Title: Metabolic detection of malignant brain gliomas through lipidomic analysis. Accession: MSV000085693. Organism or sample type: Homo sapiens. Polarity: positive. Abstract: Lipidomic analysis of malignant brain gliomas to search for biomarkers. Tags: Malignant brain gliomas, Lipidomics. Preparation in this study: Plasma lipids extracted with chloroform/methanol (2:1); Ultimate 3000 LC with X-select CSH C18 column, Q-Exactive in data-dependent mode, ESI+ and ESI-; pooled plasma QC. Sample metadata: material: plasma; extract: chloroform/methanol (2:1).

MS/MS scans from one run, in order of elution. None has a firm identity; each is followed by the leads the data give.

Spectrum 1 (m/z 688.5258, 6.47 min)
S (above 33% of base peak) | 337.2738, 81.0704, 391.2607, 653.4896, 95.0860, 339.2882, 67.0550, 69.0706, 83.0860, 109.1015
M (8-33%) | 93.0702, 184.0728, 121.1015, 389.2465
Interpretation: Precursor loses H2O + NH3 to 653.4896. Formula candidates: C38H75NO7P+ 0.74. The first would be C38H74NO7P as [M+H]+. If C38H75NO7P+: peaks explained: 653.4896 C38H70O6P+, 391.2607 C20H40O5P+, 389.2465 C20H38O5P+, 339.2882 C21H39O3+, 337.2738 C21H37O3+, 184.0728 C5H15NO4P+, 121.1015 C9H13+, 109.1015 C8H13+, 95.0860 C7H11+, 93.0702 C7H9+, 83.0860 C6H11+, 81.0704 C6H9+, 69.0706 C5H9+, 67.0550 C5H7+.

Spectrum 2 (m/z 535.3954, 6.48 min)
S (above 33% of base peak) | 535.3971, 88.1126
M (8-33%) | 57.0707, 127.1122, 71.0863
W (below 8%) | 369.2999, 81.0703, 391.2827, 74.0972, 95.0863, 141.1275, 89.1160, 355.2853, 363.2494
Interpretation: Composition C30H56NaO6+; not identified further.

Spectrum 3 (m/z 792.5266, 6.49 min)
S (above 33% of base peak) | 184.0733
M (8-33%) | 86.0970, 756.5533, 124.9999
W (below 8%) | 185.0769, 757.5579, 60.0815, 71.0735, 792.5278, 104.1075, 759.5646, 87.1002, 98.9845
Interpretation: Precursor loses HCl to 756.5533. Low-mass fragments fit 86.0970 C5H12N+.

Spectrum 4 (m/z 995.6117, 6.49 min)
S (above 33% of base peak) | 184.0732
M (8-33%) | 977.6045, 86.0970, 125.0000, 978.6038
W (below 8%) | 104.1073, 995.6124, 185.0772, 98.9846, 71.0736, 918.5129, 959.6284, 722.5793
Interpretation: Precursor loses H2O to 977.6045. Low-mass fragments fit 86.0970 C5H12N+.

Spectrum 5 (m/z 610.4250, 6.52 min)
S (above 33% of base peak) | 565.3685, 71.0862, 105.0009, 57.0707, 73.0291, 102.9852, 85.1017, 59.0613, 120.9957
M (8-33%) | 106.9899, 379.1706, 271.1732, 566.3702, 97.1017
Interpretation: Precursor loses C2H7N to 565.3685. Low-mass fragments fit 97.1017 C7H13+, 85.1017 C6H13+, 73.0291 C3H5O2+, 71.0862 C5H11+, 59.0613 C2H7N2+, 57.0707 C4H9+.

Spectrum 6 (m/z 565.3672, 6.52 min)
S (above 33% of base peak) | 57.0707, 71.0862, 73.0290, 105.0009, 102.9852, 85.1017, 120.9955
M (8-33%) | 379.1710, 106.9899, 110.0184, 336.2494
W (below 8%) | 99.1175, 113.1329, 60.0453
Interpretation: Low-mass fragments fit 113.1329 C8H17+, 99.1175 C7H15+, 85.1017 C6H13+, 73.0290 C3H5O2+, 71.0862 C5H11+, 60.0453 C2H6NO+, 57.0707 C4H9+.

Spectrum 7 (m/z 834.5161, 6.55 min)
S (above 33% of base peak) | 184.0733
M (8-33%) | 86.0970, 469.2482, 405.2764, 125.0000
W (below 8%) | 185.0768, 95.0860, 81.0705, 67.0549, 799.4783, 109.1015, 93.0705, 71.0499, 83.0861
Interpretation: Low-mass fragments fit 95.0860 C7H11+, 86.0970 C5H12N+, 81.0705 C6H9+, 67.0549 C5H7+.

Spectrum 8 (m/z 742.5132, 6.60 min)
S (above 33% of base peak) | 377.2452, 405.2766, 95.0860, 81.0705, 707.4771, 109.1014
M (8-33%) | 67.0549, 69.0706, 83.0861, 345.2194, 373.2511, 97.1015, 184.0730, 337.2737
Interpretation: Precursor loses H2O + NH3 to 707.4771. Low-mass fragments fit 109.1014 C8H13+, 97.1015 C7H13+, 95.0860 C7H11+, 83.0861 C6H11+, 81.0705 C6H9+, 69.0706 C5H9+, 67.0549 C5H7+.

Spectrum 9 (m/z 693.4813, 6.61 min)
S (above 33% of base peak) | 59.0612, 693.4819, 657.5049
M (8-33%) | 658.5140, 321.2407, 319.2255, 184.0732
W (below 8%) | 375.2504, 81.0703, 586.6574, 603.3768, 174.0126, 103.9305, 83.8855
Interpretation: Precursor loses HCl to 657.5049. Low-mass fragments fit 59.0612 C2H7N2+.

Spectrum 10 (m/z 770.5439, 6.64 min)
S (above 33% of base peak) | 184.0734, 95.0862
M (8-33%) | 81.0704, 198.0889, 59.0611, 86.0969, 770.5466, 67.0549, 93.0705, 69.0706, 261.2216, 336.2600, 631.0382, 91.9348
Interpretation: Low-mass fragments fit 95.0862 C7H11+, 93.0705 C7H9+, 86.0969 C5H12N+, 81.0704 C6H9+, 69.0706 C5H9+, 67.0549 C5H7+, 59.0611 C2H7N2+.

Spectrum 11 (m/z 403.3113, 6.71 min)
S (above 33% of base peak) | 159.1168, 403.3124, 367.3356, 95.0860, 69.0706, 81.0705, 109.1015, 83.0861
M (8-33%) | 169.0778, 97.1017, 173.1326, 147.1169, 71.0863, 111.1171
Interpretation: Precursor loses HCl to 367.3356. Low-mass fragments fit 159.1168 C12H15+, 147.1169 C11H15+, 111.1171 C8H15+, 109.1015 C8H13+, 97.1017 C7H13+, 95.0860 C7H11+, 83.0861 C6H11+, 81.0705 C6H9+, 71.0863 C5H11+, 69.0706 C5H9+.

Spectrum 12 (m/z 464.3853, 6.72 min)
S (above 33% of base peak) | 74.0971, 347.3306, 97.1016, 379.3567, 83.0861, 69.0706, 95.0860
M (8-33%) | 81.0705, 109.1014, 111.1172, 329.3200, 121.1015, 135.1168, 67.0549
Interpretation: Low-mass fragments fit 135.1168 C10H15+, 121.1015 C9H13+, 111.1172 C8H15+, 109.1014 C8H13+, 97.1016 C7H13+, 95.0860 C7H11+, 83.0861 C6H11+, 81.0705 C6H9+, 74.0971 C4H12N+, 69.0706 C5H9+, 67.0549 C5H7+. Formula candidates: C32H50NO+ 0.24; C27H50N3O3+ 0.09.

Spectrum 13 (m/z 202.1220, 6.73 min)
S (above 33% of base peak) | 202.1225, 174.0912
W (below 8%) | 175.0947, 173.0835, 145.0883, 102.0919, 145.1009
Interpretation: Tentatively 6-ethoxy-2,4-dimethylquinoline, CCOc1ccc2nc(C)cc(C)c2c1 (C13H15NO, [M+H]+).
Fragment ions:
  202.1225 precursor
  174.0912 C11H12NO+ loss of C2H4
Structure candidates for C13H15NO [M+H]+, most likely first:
  6-ethoxy-2,4-dimethylquinoline, CCOc1ccc2nc(C)cc(C)c2c1 66%
  other 34%

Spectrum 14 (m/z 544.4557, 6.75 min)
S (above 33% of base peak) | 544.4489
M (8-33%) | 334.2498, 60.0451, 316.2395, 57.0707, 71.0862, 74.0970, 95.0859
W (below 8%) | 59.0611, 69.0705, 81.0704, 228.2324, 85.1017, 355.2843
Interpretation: Low-mass fragments fit 95.0859 C7H11+, 85.1017 C6H13+, 81.0704 C6H9+, 74.0970 C4H12N+, 71.0862 C5H11+, 69.0705 C5H9+, 60.0451 C2H6NO+, 59.0611 C2H7N2+, 57.0707 C4H9+.

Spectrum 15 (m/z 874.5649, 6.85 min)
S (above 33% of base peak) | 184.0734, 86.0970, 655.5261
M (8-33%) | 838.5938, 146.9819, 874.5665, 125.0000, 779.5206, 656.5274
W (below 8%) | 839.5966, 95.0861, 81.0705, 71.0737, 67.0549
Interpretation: Precursor loses HCl to 838.5938. Low-mass fragments fit 95.0861 C7H11+, 86.0970 C5H12N+.

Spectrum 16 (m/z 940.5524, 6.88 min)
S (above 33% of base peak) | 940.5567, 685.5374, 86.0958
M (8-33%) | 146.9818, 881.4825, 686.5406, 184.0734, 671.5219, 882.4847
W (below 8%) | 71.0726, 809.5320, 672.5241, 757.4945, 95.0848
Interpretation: Precursor loses C3H9N to 881.4825. Low-mass fragments fit 86.0958 C5H12N+.

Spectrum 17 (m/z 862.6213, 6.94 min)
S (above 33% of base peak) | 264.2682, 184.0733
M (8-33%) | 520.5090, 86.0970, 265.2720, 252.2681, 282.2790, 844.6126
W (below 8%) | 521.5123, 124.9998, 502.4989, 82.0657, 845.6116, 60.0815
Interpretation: Low-mass fragments fit 86.0970 C5H12N+, 82.0657 C5H8N+.

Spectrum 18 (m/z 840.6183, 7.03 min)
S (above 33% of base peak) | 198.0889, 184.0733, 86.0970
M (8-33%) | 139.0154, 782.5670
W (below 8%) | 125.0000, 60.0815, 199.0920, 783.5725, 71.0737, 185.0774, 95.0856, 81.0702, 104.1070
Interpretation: Low-mass fragments fit 86.0970 C5H12N+, 60.0815 C3H10N+.

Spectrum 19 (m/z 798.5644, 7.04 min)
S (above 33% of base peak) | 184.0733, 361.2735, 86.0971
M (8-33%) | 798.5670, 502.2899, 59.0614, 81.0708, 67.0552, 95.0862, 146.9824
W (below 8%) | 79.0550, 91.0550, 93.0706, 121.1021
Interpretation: A weak lead: PC 36:4;O, C44H80NO9P, [M+H]+.
Fragment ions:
  798.5670 precursor
  361.2735 C23H37O3+
  184.0733 C5H15NO4P+
  121.1021 C9H13+
  95.0862 C7H11+
  93.0706 C7H9+
  91.0550 C7H7+
  86.0971 C5H12N+
  81.0708 C6H9+
  79.0550 C6H7+
  67.0552 C5H7+

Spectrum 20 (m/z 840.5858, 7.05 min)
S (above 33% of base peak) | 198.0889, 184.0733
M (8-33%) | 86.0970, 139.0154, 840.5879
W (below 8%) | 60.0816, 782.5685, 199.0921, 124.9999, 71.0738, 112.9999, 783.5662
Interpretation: Ion formula probably C45H83N3O9P+.
Fragment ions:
  840.5879 precursor
  86.0970 C5H12N+
  60.0816 C3H10N+

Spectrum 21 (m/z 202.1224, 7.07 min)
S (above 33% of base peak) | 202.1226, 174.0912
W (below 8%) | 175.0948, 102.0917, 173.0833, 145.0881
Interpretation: Tentatively 6-ethoxy-2,4-dimethylquinoline, CCOc1ccc2nc(C)cc(C)c2c1 (C13H15NO, [M+H]+).
Fragment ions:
  202.1226 precursor
  174.0912 C11H12NO+ loss of C2H4
Structure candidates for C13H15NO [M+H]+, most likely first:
  6-ethoxy-2,4-dimethylquinoline, CCOc1ccc2nc(C)cc(C)c2c1 66%
  other 34%

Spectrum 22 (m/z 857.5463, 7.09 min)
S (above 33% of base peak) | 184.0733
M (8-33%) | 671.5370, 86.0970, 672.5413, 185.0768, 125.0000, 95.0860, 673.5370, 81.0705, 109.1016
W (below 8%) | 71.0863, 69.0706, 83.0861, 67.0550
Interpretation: Low-mass fragments fit 109.1016 C8H13+, 95.0860 C7H11+, 86.0970 C5H12N+, 83.0861 C6H11+, 81.0705 C6H9+, 71.0863 C5H11+, 69.0706 C5H9+, 67.0550 C5H7+.

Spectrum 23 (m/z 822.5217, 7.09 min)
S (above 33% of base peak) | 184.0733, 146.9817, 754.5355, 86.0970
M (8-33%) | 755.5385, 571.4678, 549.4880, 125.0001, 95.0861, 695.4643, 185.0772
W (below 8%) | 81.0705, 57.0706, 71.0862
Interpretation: Low-mass fragments fit 95.0861 C7H11+, 86.0970 C5H12N+, 81.0705 C6H9+, 71.0862 C5H11+, 57.0706 C4H9+.

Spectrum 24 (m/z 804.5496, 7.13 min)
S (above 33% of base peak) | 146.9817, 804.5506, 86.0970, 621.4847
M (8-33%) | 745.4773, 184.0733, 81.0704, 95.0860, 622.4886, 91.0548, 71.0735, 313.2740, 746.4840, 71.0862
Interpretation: A weak lead: PC 36:4, C44H80NO8P, [M+Na]+.
Fragment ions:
  804.5506 precursor
  746.4840 C41H72NaO8P+•
  745.4773 C41H71NaO8P+ loss of C3H9N
  313.2740 C19H37O3+
  146.9817 C2H5NaO4P+
  95.0860 C7H11+
  91.0548 C7H7+
  86.0970 C5H12N+
  81.0704 C6H9+
  71.0862 C5H11+

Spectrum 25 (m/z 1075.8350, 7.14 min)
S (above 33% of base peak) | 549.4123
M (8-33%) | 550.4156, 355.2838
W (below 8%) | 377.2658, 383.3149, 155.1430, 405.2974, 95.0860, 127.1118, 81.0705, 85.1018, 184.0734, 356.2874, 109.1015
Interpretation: Composition C62H116NaO12+; not identified further. Much of the strong signal is not assigned to this ion.

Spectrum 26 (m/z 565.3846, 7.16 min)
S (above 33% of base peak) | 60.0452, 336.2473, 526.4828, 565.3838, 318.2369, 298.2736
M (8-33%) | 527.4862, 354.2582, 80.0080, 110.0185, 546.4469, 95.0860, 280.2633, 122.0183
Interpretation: Composition C31H58KO6+; not identified further. This ion alone may not settle the call. Much of the strong signal is not assigned to this ion.

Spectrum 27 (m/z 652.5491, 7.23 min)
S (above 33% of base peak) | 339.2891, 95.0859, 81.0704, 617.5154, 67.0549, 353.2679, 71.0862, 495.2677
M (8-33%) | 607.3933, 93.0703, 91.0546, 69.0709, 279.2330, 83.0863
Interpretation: Ion formula probably C39H74NO6+.
Fragment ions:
  617.5154 C39H69O5+ loss of H2O + NH3
  353.2679 C21H37O4+
  339.2891 C21H39O3+
  279.2330 C18H31O2+
  95.0859 C7H11+
  93.0703 C7H9+
  91.0546 C7H7+
  83.0863 C6H11+
  81.0704 C6H9+
  71.0862 C5H11+
  69.0709 C5H9+
  67.0549 C5H7+

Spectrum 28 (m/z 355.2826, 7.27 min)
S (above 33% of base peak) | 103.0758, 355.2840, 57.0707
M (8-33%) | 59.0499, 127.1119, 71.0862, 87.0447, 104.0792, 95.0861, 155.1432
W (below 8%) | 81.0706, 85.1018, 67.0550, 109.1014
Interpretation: Composition C21H39O4+; not identified further. A better scan would help confirm this.
Fragment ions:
  355.2840 precursor
  155.1432 C10H19O+
  127.1119 C8H15O+
  109.1014 C8H13+
  103.0758 C5H11O2+
  95.0861 C7H11+
  87.0447 C4H7O2+
  85.1018 C6H13+
  81.0706 C6H9+
  71.0862 C5H11+
  67.0550 C5H7+
  59.0499 C3H7O+
  57.0707 C4H9+

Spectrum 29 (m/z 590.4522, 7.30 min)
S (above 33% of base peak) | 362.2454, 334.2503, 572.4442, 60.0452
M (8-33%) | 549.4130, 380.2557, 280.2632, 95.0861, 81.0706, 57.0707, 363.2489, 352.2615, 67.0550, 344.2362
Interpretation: Precursor loses H2O to 572.4442. Formula candidates: C32H65NO6P+ 0.79; C34H60N3O5+ 0.20. The first would be C32H64NO6P as [M+H]+. If C32H65NO6P+: assigned ions: 572.4442 C32H63NO5P+, 380.2557 C18H39NO5P+, 362.2454 C18H37NO4P+, 352.2615 C17H39NO4P+, 344.2362 C18H35NO3P+, 334.2503 C17H37NO3P+, 280.2632 C18H34NO+, 95.0861 C7H11+, 81.0706 C6H9+, 67.0550 C5H7+, 60.0452 C2H6NO+, 57.0707 C4H9+.
